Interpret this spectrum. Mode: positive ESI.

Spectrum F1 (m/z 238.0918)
{143.0327, 100} (C6H7O4+ (C2H9NO3 lost))
{59.0127, 32} (C2H3O2+)
{144.0397, 16}
{115.0403, 11}
{137.0317, 11}
{55.0173, 10} (C3H3O+)
{157.0577, 9}
{161.0501, 8}
{175.0678, 7}
{204.0566, 7}
{75.0426, 7}
{162.0466, 7}
{203.0590, 6}
{128.0678, 5}
{208.0637, 4}
-> Likely formula C8H12O7 ([M+NH4]+, ion C8H16NO7+). This scan alone may not settle the call. It comes off at 2.7 min.
Structure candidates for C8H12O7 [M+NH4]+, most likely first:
  6% dimethyl (2R)-2-(formyloxymethyl)-2-hydroxybutanedioate, COC(=O)CC(O)(COC=O)C(=O)OC
  5% dimethyl citrate, COC(=O)CC(O)(CC(=O)O)C(=O)OC
  89% not listed

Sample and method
Organism or sample type: Nepenthes x ventrata
MS platform: Bruker Daltonics maXis series
Study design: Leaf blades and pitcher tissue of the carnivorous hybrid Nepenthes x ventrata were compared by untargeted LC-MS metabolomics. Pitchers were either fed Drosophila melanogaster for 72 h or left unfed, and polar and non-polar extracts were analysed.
Treatment: fed Drosophila melanogaster
Method: concentrated injection, positive mode
Material: pitcher tissue
Extract: polar (methanol buffer)
Time: 72 h
Study: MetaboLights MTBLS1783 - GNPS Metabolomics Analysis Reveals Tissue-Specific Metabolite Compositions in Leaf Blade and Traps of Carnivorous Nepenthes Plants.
